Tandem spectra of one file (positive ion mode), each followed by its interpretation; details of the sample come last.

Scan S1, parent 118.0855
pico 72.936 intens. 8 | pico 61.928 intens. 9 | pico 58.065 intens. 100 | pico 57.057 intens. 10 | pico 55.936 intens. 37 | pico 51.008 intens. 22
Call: Precursor loses C2H4O2 to 58.065. Composition C5H12NO2+; not identified further. A better scan would help confirm this. RT 2 s.

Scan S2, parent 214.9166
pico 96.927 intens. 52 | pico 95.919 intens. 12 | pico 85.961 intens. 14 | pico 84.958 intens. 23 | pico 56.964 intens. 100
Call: Likely inorganic or metal-containing ion. RT 20 s.

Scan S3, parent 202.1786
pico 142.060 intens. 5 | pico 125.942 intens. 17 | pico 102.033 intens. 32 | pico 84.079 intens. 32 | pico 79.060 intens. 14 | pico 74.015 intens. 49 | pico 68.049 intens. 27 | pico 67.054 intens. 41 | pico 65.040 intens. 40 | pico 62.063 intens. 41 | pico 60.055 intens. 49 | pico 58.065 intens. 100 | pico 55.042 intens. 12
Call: Main product ions: 68.049 C4H6N+, 67.054 C5H7+, 65.040 C5H5+, 58.065 C3H8N+. Best ion formula, uncertain: C11H24NO2+. RT 23 s.

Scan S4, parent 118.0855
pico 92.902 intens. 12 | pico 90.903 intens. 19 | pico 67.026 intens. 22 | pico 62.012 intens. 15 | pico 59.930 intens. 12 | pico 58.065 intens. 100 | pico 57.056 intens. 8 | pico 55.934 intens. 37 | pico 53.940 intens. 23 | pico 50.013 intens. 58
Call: Precursor loses C2H4O2 to 58.065. Composition C5H12NO2+; not identified further. A better scan would help confirm this. Much of the strong signal is not assigned to this ion. RT 24 s.

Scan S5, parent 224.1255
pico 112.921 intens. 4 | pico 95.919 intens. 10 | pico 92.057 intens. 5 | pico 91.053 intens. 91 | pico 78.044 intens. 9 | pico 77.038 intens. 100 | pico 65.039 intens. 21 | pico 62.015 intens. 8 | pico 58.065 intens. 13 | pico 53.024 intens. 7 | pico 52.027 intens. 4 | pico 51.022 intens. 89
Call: Best ion formula, uncertain: C12H18NO3+. A better scan would help confirm this. RT 32 s.

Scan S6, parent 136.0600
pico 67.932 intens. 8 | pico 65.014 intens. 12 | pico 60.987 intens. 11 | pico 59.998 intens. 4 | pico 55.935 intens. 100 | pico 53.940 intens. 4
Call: Best ion formula, uncertain: C5H6N5+. Much of the strong signal is not assigned to this ion. RT 33 s.

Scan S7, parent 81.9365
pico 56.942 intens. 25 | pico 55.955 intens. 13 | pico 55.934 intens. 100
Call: Likely inorganic or metal-containing ion. RT 44 s.

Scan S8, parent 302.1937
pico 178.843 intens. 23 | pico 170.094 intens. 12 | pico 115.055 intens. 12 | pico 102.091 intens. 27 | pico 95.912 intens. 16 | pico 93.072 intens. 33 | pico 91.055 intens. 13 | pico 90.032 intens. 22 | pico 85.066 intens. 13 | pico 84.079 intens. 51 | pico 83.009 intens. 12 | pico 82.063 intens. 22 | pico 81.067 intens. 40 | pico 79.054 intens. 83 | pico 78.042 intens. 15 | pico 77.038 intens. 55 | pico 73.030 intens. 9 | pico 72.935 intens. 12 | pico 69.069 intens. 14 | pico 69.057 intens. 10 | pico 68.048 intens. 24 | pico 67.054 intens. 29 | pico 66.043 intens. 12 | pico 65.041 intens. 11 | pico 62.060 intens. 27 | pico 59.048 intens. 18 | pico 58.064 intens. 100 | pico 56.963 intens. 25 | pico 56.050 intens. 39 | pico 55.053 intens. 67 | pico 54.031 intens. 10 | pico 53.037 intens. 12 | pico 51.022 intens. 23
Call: Assigned ions: 79.054 C6H7+, 77.038 C6H5+, 58.064 C3H8N+, 55.053 C4H7+. Ion C15H28NO5+, likely [M+H]+ of C15H27NO5; structure open. RT 45 s.
Possible structures for C15H27NO5 [M+H]+ (probability): 0.11 CC1(C)CC(OC(=O)CCC(=O)O)CC(C)(C)N1CCO | 0.04 CC1(C)CC(O)CC(C)(C)N1CCOC(=O)CCC(=O)O | 0.85 something else

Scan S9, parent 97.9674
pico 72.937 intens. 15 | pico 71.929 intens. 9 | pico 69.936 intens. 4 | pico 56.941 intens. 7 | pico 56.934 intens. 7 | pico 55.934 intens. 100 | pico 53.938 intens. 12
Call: Likely inorganic or metal-containing ion. RT 53 s.

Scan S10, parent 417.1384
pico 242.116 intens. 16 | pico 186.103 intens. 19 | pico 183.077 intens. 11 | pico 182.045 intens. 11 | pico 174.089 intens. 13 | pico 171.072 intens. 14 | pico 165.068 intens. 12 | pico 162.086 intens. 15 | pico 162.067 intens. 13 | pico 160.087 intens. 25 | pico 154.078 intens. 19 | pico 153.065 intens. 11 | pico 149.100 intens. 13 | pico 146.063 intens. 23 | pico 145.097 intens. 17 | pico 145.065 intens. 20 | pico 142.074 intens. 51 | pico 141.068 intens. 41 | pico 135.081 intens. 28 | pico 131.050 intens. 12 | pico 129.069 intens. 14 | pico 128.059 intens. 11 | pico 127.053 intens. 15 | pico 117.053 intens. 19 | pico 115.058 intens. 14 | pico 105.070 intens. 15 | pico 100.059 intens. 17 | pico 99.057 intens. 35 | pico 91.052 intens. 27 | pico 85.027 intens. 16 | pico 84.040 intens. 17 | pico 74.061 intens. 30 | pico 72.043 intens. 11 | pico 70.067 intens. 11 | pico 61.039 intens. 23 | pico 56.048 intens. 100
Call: Low-mass fragments fit 117.053 C5H9O3+, 74.061 C3H8NO+, 56.048 C3H6N+. Formula: undetermined. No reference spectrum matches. RT 55 s.

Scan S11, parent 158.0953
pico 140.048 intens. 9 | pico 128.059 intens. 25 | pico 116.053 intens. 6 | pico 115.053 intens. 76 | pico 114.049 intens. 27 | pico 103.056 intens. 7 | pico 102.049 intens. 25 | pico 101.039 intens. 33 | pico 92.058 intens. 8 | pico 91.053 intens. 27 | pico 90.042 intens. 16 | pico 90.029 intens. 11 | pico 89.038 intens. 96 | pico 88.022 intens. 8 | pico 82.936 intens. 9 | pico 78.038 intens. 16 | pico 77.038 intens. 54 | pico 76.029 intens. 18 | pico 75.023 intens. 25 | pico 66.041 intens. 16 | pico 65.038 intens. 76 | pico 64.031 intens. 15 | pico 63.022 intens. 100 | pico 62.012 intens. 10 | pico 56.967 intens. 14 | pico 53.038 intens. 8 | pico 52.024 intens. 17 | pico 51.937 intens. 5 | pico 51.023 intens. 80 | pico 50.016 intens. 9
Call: Low-mass fragments fit 101.039 C8H5+, 77.038 C6H5+, 51.023 C4H3+. Tentative formulas, best first: C11H12N+, score 0.95. If right, neutral C11H11N, [M+H]+. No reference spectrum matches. RT 58 s.

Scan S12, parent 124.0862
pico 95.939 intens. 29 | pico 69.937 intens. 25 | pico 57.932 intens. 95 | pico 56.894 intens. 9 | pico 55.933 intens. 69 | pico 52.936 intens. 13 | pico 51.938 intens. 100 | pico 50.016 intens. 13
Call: Likely inorganic or metal-containing ion. RT 60 s.

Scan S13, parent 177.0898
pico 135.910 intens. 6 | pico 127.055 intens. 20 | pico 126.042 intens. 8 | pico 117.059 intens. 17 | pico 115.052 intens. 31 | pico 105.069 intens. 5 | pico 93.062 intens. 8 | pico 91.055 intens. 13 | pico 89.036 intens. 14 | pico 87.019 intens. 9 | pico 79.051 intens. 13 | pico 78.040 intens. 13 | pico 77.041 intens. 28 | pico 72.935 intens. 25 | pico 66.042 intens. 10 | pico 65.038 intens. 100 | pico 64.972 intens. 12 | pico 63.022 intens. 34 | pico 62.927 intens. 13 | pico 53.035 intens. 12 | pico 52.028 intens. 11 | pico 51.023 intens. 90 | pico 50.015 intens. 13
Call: Ion C11H13O2+, likely [M+H]+ of C11H12O2; structure open. A better scan would help confirm this. RT 67 s.

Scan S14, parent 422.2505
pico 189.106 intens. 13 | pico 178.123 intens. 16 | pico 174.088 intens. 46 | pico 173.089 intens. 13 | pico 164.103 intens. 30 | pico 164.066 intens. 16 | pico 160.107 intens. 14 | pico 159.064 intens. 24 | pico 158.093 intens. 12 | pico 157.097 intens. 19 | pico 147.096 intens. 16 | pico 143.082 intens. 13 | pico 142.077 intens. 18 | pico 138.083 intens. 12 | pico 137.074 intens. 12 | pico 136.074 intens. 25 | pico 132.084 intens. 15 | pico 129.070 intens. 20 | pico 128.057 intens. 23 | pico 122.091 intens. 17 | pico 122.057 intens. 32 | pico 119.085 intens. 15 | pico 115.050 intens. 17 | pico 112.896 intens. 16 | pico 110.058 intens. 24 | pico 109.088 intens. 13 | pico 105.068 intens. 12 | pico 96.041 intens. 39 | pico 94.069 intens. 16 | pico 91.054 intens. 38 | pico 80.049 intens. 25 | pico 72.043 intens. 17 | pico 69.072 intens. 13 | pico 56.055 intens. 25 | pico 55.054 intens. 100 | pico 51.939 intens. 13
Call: Low-mass fragments fit 91.054 C7H7+, 80.049 C5H6N+, 55.054 C4H7+. Often a marker: 91.054 (benzyl or tropylium); isomers are possible. Formula: undetermined. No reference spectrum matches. RT 69 s.

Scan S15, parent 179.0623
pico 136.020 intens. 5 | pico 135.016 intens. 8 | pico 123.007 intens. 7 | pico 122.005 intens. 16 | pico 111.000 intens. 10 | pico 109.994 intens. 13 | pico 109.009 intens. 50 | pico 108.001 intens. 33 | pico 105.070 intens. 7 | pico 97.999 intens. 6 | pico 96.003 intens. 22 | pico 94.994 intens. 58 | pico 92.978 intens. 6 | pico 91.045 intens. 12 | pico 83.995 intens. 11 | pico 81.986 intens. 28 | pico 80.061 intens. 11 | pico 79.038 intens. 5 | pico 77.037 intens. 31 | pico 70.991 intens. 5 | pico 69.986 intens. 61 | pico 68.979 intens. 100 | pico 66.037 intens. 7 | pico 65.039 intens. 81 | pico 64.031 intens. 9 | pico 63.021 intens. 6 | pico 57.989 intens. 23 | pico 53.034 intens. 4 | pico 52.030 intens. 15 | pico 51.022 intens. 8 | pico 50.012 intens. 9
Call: Peaks explained: 122.005 C6H4NS+, 109.009 C6H5S+, 94.994 C5H3S+, 77.037 C6H5+, 68.979 C3HS+, 65.039 C5H5+. Tentatively N,N-dimethyl-1,3-benzothiazol-2-amine, CN(C)c1nc2ccccc2s1 (C9H10N2S, [M+H]+). RT 78 s.
Possible structures for C9H10N2S [M+H]+ (probability): 0.61 N,N-dimethyl-1,3-benzothiazol-2-amine, CN(C)c1nc2ccccc2s1 | 0.39 something else

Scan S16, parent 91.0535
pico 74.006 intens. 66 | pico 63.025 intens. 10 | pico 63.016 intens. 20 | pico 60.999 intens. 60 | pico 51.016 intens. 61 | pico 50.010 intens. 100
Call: Composition C7H7+; not identified further. A better scan would help confirm this. Much of the strong signal is not assigned to this ion. RT 82 s.

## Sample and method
Source: Antarctic bacteria
Acquired on: Agilent QTOF
Medium: ES
Treatment: lipopolysaccharide (LPS)
Dataset: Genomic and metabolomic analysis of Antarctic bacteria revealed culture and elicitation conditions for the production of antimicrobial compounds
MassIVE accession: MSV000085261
